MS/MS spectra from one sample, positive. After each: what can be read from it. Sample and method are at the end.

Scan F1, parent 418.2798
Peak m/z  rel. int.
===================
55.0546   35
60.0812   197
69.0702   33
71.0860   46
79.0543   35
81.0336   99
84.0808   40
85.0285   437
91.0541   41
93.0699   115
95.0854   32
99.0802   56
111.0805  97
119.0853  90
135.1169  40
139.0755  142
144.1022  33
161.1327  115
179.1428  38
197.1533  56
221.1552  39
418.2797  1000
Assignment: C21H40NO7+; most likely C21H39NO7 as [M+H]+. No structure assigned. Elutes at 3.0 min.
Peak formulas, by exact mass: 418.2797 = C21H40NO7+ (precursor) | 197.1533 = C12H21O2+ | 179.1428 = C12H19O+ | 161.1327 = C12H17+ | 144.1022 = C7H14NO2+ | 139.0755 = C8H11O2+ | 135.1169 = C10H15+ | 119.0853 = C9H11+ | 111.0805 = C7H11O+ | 99.0802 = C6H11O+ | 95.0854 = C7H11+ | 93.0699 = C7H9+ | 91.0541 = C7H7+ | 85.0285 = C4H5O2+ | 84.0808 = C5H10N+ | 81.0336 = C5H5O+ | 79.0543 = C6H7+ | 71.0860 = C5H11+ | 69.0702 = C5H9+ | 60.0812 = C3H10N+ | 55.0546 = C4H7+

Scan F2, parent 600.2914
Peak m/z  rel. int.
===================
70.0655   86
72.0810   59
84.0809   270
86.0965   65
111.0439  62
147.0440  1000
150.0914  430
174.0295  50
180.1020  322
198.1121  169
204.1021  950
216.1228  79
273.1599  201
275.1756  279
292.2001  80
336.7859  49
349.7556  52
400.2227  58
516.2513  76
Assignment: C31H42N3O9+; most likely C31H41N3O9 as [M+H]+. No structure assigned. Elutes at 3.0 min.
Peak formulas, by exact mass: 516.2513 = C30H34N3O5+ loss of CH8O4 | 400.2227 = C22H30N3O4+ | 275.1756 = C16H23N2O2+ | 273.1599 = C16H21N2O2+ | 216.1228 = C10H18NO4+ | 204.1021 = C12H14NO2+ | 198.1121 = C10H16NO3+ | 180.1020 = C10H14NO2+ | 150.0914 = C9H12NO+ | 147.0440 = C9H7O2+ | 111.0439 = C6H7O2+ | 86.0965 = C5H12N+ | 84.0809 = C5H10N+ | 72.0810 = C4H10N+ | 70.0655 = C4H8N+

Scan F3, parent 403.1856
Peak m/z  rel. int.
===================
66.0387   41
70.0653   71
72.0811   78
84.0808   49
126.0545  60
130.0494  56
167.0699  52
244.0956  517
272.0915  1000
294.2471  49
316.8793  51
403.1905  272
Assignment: Tentative composition C21H27N2O6+. Elutes at 3.0 min.
Peak formulas, by exact mass: 403.1905 = C21H27N2O6+ (precursor) | 272.0915 = C15H14NO4+ | 244.0956 = C14H14NO3+ | 167.0699 = C9H11O3+ | 130.0494 = C5H8NO3+ | 126.0545 = C6H8NO2+ | 84.0808 = C5H10N+ | 72.0811 = C4H10N+ | 70.0653 = C4H8N+

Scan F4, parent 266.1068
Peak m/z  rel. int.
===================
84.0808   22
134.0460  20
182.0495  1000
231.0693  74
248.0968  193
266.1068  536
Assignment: Likely CSc1nc(NCC=C(C)CO)c2[nH]cnc2n1 (C11H15N5OS, [M+H]+). Class: Imidazopyrimidines. Elutes at 3.0 min.
Peak formulas, by exact mass: 266.1068 = C11H16N5OS+ (precursor) | 248.0968 = C11H14N5S+ loss of H2O | 231.0693 = C11H11N4S+ loss of H2O + NH3 | 182.0495 = C6H8N5S+ loss of C5H8O
Candidates for C11H15N5OS [M+H]+, with the chance of each: CSc1nc(NCC=C(C)CO)c2[nH]cnc2n1 80% | not listed 20%

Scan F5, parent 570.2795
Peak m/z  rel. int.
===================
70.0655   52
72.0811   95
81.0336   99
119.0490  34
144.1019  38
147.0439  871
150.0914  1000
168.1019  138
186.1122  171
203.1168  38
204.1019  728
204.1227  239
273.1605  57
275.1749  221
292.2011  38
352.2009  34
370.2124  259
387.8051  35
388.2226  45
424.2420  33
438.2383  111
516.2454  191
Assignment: C30H40N3O8+; most likely C30H39N3O8 as [M+H]+. No structure assigned. Elutes at 3.0 min.
Peak formulas, by exact mass: 516.2454 = C27H36N2O8+• | 438.2383 = C25H32N3O4+ | 388.2226 = C21H30N3O4+ | 370.2124 = C21H28N3O3+ | 275.1749 = C16H23N2O2+ | 273.1605 = C16H21N2O2+ | 204.1227 = C9H18NO4+ | 204.1019 = C12H14NO2+ | 186.1122 = C9H16NO3+ | 168.1019 = C9H14NO2+ | 150.0914 = C9H12NO+ | 147.0439 = C9H7O2+ | 81.0336 = C5H5O+ | 72.0811 = C4H10N+ | 70.0655 = C4H8N+

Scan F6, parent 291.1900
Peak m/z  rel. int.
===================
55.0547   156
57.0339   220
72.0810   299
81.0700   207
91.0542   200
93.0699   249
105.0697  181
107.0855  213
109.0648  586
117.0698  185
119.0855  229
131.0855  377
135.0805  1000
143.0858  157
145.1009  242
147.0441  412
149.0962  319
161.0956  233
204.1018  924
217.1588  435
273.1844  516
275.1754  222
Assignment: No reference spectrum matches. No confident formula. Small ions: 145.1009 C11H13+, 143.0858 C11H11+, 131.0855 C10H11+, 119.0855 C9H11+, 117.0698 C9H9+, 107.0855 C8H11+, 105.0697 C8H9+, 93.0699 C7H9+, 91.0542 C7H7+, 81.0700 C6H9+, 72.0810 C4H10N+, 57.0339 C3H5O+, 55.0547 C4H7+. Elutes at 3.1 min.

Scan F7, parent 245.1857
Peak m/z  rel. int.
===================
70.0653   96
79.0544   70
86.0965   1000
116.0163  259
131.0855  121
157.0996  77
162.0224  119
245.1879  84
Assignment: [M+H]+ of C12H24N2O3; a weak lead is H-Leu-Ile-OH, CCC(C)C(NC(=O)C(N)CC(C)C)C(=O)O or something close to it. Class: Carboxylic acids and derivatives. Elutes at 3.1 min.
Peak formulas, by exact mass: 245.1879 = C12H25N2O3+ (precursor) | 131.0855 = C10H11+ | 86.0965 = C5H12N+ | 79.0544 = C6H7+ | 70.0653 = C4H8N+
Candidates for C12H24N2O3 [M+H]+, with the chance of each: H-Leu-Ile-OH, CCC(C)C(NC(=O)C(N)CC(C)C)C(=O)O 18% | Isoleucylisoleucine, CCC(C)C(N)C(=O)NC(C(=O)O)C(C)CC 4% | H-Ile-Leu-OH, CCC(C)C(N)C(=O)NC(CC(C)C)C(=O)O 3% | Leucylleucine, CC(C)CC(N)C(=O)NC(CC(C)C)C(=O)O 3% | not listed 72%

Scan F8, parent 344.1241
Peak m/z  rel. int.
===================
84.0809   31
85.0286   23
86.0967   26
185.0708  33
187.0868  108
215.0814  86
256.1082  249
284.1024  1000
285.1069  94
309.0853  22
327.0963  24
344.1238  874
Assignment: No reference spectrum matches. Candidate ion formulas, none certain: C17H18N3O5+ 0.87. The first would be C17H17N3O5 as [M+H]+. Assuming C17H18N3O5+: fragment formulas: 284.1024 C15H14N3O3+, 256.1082 C14H14N3O2+, 215.0814 C12H11N2O2+, 187.0868 C11H11N2O+. Losses from the precursor: C2H4O2 to 284.1024. Elutes at 3.2 min.

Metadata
Organism or sample type: Mus musculus
Acquired on: Q Exactive
Strain: C57BL/6N
Setting: normal light:dark cycle
Social defeat: SHC
Latitude and longitude as deposited: 40.10 N, 107.25 W
Material: feces
Method: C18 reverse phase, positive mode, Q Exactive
Time: day 48
Treatment: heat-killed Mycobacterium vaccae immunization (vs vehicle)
Data set: ONR Primary - Stool
Keywords: GNPS, stool, sleep, metabolomics
